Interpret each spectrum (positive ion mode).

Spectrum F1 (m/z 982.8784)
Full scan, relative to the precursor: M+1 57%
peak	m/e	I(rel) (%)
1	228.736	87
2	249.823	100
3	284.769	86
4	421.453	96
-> Best ion formula, uncertain: C63H116NO6+. This scan alone may not settle the call. Some main peaks are unassigned, so the spectrum may be mixed. Eluted at 1252 s. Collision energy 30.

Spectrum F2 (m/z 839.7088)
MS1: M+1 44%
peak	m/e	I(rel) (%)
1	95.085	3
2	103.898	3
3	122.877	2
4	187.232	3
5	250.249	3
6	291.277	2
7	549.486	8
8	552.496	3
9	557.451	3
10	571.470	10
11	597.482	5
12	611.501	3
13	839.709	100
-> Best ion formula, uncertain: C52H96NaO6+. (p = 0.62). Eluted at 1251 s. Collision energy 30.
Peaks:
m/z 839.709 C52H96NaO6+ (precursor)
m/z 611.501 C38H68NaO4+
m/z 95.085 C7H11+

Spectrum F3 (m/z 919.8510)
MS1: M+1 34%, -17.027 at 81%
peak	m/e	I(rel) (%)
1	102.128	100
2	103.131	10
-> Ion formula C58H112NO6+; adduct and structure open. The selected precursor is its M+1 isotope peak. (p = 0.91). Eluted at 1249 s. Collision energy 30.

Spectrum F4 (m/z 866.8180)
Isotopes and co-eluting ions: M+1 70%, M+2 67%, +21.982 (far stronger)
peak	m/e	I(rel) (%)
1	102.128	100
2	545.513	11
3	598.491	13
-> Best ion formula, uncertain: C54H108NO6+. (p = 0.52). Eluted at 1251 s. Collision energy 30.
Peaks:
m/z 545.513 C33H69O5+

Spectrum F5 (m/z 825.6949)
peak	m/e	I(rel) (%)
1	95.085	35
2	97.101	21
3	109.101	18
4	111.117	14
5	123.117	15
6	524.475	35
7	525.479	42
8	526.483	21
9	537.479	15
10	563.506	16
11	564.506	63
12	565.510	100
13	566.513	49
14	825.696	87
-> Ion formula C51H94NaO6+; adduct and structure open. The spectrum may be mixed. Eluted at 1251 s. Collision energy 30.

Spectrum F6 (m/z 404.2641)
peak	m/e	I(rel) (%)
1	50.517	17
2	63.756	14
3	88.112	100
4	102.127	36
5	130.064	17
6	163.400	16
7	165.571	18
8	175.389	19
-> Best ion formula, uncertain: C20H38NO7+. (p = 0.79). Eluted at 1251 s. Collision energy 30.
Peaks:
m/z 130.064 C9H8N+
m/z 102.127 C6H16N+
m/z 88.112 C5H14N+

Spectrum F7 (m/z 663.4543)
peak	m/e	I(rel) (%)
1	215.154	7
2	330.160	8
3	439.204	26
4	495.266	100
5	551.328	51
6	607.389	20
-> Likely Tris(2,4-di-tert-butylphenyl)phosphate, CC(C)(C)c1ccc(OP(=O)(Oc2ccc(C(C)(C)C)cc2C(C)(C)C)Oc2ccc(C(C)(C)C)cc2C(C)(C)C)c(C(C)(C)C)c1 (C42H63O4P, [M+H]+). Likely class: Organic phosphoric acids and derivatives. (p = 0.80). Eluted at 1251 s. Collision energy 30.
Peaks:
m/z 607.389 C38H56O4P+
m/z 551.328 C34H48O4P+
m/z 495.266 C30H40O4P+
m/z 439.204 C26H32O4P+
Possible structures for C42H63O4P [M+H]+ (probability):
Tris(2,4-di-tert-butylphenyl)phosphate, CC(C)(C)c1ccc(OP(=O)(Oc2ccc(C(C)(C)C)cc2C(C)(C)C)Oc2ccc(C(C)(C)C)cc2C(C)(C)C)c(C(C)(C)C)c1 (80%)
tris(3,5-ditert-butylphenyl) phosphate, CC(C)(C)c1cc(OP(=O)(Oc2cc(C(C)(C)C)cc(C(C)(C)C)c2)Oc2cc(C(C)(C)C)cc(C(C)(C)C)c2)cc(C(C)(C)C)c1 (4%)
not listed (16%)

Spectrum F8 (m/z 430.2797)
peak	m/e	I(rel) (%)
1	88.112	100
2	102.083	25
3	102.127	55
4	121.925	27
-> Best ion formula, uncertain: C22H40NO7+. (p = 0.51). Eluted at 1251 s. Collision energy 30.
Peaks:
m/z 102.127 C6H16N+
m/z 88.112 C5H14N+

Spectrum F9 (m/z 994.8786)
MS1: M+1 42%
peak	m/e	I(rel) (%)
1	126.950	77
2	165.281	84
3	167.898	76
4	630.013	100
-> Best ion formula, uncertain: C64H116NO6+. This scan alone may not settle the call. Some main peaks are unassigned, so the spectrum may be mixed. Eluted at 1252 s. Collision energy 30.

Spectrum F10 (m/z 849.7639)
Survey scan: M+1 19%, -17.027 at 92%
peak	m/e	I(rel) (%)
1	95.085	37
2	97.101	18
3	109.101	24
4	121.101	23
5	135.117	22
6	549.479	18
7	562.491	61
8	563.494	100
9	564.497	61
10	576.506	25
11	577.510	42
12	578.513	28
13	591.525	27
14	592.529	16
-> Ion formula C52H101N2O6+; adduct and structure open. This ion alone may not settle the call. (p = 0.94). Eluted at 1249 s. Collision energy 30.
Peaks:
m/z 592.529 C37H70NO4+
m/z 578.513 C36H68NO4+
m/z 564.497 C35H66NO4+
m/z 135.117 C10H15+
m/z 121.101 C9H13+
m/z 109.101 C8H13+
m/z 97.101 C7H13+
m/z 95.085 C7H11+

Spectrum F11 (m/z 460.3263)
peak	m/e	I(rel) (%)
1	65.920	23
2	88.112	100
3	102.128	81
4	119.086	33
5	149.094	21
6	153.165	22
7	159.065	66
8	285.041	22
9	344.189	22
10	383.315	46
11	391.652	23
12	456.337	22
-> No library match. No confident formula. Fragments with one fitting formula: 119.086 C9H11+, 102.128 C6H16N+, 88.112 C5H14N+. Eluted at 1253 s. Collision energy 30.

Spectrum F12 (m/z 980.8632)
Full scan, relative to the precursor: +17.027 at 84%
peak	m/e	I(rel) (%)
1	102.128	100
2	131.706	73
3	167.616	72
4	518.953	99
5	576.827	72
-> Best ion formula, uncertain: C63H114NO6+. Some main peaks are unassigned, so the spectrum may be mixed. Eluted at 1252 s. Collision energy 30.

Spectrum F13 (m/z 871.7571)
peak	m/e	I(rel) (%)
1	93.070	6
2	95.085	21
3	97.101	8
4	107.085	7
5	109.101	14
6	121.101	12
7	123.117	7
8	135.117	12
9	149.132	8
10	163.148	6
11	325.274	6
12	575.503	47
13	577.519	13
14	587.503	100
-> Best ion formula, uncertain: C55H100NO6+. Eluted at 1249 s. Collision energy 30.

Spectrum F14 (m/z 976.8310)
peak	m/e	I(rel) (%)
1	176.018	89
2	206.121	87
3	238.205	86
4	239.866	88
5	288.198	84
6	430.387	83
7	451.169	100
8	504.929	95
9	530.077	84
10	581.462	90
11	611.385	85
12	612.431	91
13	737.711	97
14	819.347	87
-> Best ion formula, uncertain: C61H111NNaO6+. This ion alone may not settle the call. Some main peaks are unassigned, so the spectrum may be mixed. Eluted at 1253 s. Collision energy 30.

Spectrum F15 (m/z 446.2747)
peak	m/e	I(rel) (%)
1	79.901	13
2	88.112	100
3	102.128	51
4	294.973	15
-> Best ion formula, uncertain: C22H40NO8+. (p = 0.52). Eluted at 1252 s. Collision energy 30.
Peaks:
m/z 102.128 C6H16N+
m/z 88.112 C5H14N+

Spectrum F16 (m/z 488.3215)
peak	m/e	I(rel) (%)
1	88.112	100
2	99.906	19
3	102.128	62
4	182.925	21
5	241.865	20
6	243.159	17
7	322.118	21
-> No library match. Formula candidates: C25H46NO8+ (45% of fragment height). Fragments with one fitting formula: 102.128 C6H16N+, 88.112 C5H14N+. Eluted at 1250 s. Collision energy 30.

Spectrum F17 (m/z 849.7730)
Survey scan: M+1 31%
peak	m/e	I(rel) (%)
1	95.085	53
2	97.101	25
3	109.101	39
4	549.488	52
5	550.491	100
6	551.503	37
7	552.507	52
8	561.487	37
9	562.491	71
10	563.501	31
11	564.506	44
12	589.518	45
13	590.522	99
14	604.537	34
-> Ion formula C53H102NO6+; adduct and structure open. Likely class: Glycerolipids. The selected precursor is its M+1 isotope peak. (p = 0.98). Eluted at 1254 s. Collision energy 30.

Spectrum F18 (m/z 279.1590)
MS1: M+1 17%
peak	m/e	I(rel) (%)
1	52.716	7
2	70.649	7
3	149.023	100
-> Ion C16H23O4+, likely [M+H]+ of C16H22O4; structure open. Likely class: Benzene and substituted derivatives. This scan alone may not settle the call. (p = 0.80). Eluted at 1249 s. Collision energy 30.
Peaks:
m/z 149.023 C8H5O3+
Possible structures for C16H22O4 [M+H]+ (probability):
Dibutyl phthalate, CCCCOC(=O)c1ccccc1C(=O)OCCCC (29%)
Diisobutyl phthalate, CC(C)COC(=O)c1ccccc1C(=O)OCC(C)C (14%)
Octyl hydrogen phthalate, CCCCCCCCOC(=O)c1ccccc1C(=O)O (4%)
not listed (53%)

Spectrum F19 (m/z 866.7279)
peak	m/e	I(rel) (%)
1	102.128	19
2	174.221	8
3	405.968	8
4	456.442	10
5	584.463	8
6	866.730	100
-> Best ion formula, uncertain: C54H98NaO6+. The selected precursor is its M+1 isotope peak. The spectrum may be mixed. Eluted at 1253 s. Collision energy 30.

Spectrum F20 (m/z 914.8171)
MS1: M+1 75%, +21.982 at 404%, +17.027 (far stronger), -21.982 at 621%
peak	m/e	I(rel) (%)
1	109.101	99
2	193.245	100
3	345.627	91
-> Ion formula C58H108NO6+; adduct and structure open. This scan alone may not settle the call. Some main peaks are unassigned, so the spectrum may be mixed. Eluted at 1249 s. Collision energy 30.

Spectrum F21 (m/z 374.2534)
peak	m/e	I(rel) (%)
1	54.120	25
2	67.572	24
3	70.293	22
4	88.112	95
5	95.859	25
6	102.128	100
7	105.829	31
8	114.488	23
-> Best ion formula, uncertain: C19H36NO6+. This scan alone may not settle the call. (p = 0.83). Eluted at 1250 s. Collision energy 30.
Peaks:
m/z 102.128 C6H16N+
m/z 88.112 C5H14N+

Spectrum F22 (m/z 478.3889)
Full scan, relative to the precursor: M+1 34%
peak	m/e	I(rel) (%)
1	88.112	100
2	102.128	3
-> Ion formula C29H52NO4+; adduct and structure open. Likely class: Steroids and steroid derivatives. (p = 0.95). Eluted at 1249 s. Collision energy 30.
Peaks:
m/z 88.112 C5H14N+

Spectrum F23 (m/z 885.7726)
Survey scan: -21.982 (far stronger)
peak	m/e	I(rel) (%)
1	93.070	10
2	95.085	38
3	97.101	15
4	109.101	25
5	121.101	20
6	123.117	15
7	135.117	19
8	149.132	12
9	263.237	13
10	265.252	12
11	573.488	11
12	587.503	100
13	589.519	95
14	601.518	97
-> Best ion formula, uncertain: C56H102NO6+. Eluted at 1254 s. Collision energy 30.

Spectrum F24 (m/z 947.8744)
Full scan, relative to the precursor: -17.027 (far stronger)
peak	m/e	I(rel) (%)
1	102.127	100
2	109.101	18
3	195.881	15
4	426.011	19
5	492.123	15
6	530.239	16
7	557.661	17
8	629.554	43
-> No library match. No confident formula. Fragments with one fitting formula: 109.101 C8H13+, 102.127 C6H16N+. Eluted at 1250 s. Collision energy 30.

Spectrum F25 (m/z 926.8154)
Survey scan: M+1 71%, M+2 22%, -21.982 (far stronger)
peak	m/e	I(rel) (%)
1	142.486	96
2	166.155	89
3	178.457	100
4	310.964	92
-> Best ion formula, uncertain: C59H108NO6+. This scan alone may not settle the call. Some main peaks are unassigned, so the spectrum may be mixed. Eluted at 1254 s. Collision energy 30.

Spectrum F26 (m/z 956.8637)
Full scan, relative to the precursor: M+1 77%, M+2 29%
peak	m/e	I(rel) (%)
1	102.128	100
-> Best ion formula, uncertain: C61H114NO6+. (p = 0.82). Eluted at 1250 s. Collision energy 30.

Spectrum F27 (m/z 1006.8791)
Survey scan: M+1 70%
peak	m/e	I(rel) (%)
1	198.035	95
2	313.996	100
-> Best ion formula, uncertain: C65H116NO6+. This scan alone may not settle the call. Some main peaks are unassigned, so the spectrum may be mixed. Eluted at 1249 s. Collision energy 30.

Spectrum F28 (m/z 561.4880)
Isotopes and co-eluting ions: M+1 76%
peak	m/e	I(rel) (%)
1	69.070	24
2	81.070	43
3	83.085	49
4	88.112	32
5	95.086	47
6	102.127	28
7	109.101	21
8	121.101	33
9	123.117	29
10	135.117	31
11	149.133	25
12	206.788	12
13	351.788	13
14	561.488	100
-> Best ion formula, uncertain: C36H65O4+. Eluted at 1250 s. Collision energy 30.
Peaks:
m/z 561.488 C36H65O4+ (precursor)
m/z 149.133 C11H17+
m/z 135.117 C10H15+
m/z 123.117 C9H15+
m/z 121.101 C9H13+
m/z 109.101 C8H13+
m/z 95.086 C7H11+
m/z 83.085 C6H11+
m/z 81.070 C6H9+
m/z 69.070 C5H9+

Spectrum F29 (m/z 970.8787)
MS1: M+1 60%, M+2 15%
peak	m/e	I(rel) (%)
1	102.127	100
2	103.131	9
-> Best ion formula, uncertain: C62H116NO6+. (p = 0.82). Eluted at 1252 s. Collision energy 30.

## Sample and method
Sample origin: Caenorhabditis elegans
Instrument: Thermo Orbitrap ID-X Tribrid
Study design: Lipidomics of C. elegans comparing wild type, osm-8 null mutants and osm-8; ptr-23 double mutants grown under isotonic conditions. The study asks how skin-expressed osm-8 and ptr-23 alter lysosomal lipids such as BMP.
Sample: genotype: osm-8(dr170) ptr-23(dr180) double mutant; time: day 1 adult; method: positive mode lipidomics, C18; medium: NGM plates with OP50, 51 mM NaCl; material: whole worms (day 1 adults)
Data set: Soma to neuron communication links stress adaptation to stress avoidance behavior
